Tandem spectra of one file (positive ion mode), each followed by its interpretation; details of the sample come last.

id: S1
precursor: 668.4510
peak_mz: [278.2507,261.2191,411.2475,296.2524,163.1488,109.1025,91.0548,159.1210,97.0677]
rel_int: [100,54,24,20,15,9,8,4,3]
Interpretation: Small ions: 163.1488 C12H19+, 91.0548 C7H7+. Retention time: 6.4 min.

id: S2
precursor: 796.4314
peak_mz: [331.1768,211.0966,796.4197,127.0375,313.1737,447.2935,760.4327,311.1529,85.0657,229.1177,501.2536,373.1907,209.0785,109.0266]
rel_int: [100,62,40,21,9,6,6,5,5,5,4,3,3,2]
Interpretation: Ion formula probably C37H66NO17+. Class: Saccharolipids. Estimated probability 0.84. Retention time: 6.4 min.
Peak formulas, by exact mass: 85.0657 = C5H9O+; 211.0966 = C11H15O4+; 331.1768 = C16H27O7+; 447.2935 = C23H43O8+; 501.2536 = C21H41O13+

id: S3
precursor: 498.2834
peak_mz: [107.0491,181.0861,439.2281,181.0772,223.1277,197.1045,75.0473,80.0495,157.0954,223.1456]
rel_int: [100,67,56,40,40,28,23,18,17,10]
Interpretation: Ion formula probably C29H40NO6+. This scan alone may not settle the call. Estimated probability 0.63. Retention time: 6.6 min.
Peak formulas, by exact mass: 80.0495 = C5H6N+; 107.0491 = C7H7O+; 181.0861 = C10H13O3+; 197.1045 = C10H15NO3+•

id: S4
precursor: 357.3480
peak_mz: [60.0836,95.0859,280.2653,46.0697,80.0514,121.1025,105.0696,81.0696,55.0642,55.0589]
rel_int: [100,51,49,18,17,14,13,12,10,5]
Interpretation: Ion formula probably C21H45N2O2+. Retention time: 6.6 min.

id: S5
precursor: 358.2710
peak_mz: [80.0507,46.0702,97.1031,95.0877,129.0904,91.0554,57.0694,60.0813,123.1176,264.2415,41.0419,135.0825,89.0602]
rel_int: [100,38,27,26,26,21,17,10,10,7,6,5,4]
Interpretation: Small ions: 123.1176 C9H15+, 60.0813 C3H10N+, 57.0694 C4H9+. Retention time: 6.7 min.

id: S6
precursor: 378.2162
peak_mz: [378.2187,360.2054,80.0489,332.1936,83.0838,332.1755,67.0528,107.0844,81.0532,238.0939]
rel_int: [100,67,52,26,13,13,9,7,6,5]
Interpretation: Losses from the precursor: H2O to 360.2054, C2H6O to 332.1755. Small ions: 80.0489 C5H6N+. Retention time: 6.7 min.

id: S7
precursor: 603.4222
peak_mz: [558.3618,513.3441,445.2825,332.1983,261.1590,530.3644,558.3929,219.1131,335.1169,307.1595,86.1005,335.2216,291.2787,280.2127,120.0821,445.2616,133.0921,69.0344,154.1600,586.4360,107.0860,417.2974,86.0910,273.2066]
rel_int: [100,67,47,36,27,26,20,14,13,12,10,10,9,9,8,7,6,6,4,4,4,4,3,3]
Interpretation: Losses from the precursor: C2H7N to 558.3618. Small ions: 69.0344 C4H5O+. Retention time: 6.7 min.

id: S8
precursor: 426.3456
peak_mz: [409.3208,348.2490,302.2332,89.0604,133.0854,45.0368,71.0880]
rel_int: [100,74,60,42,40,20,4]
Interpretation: Losses from the precursor: NH3 to 409.3208. Small ions: 89.0604 C4H9O2+. Retention time: 6.8 min.

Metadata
Source given for the study: unidentified soil organisms
Mass spectrometer: TripleTOF 5600
Sample: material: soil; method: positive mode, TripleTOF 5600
Study: Nitrogen deposition soil samples
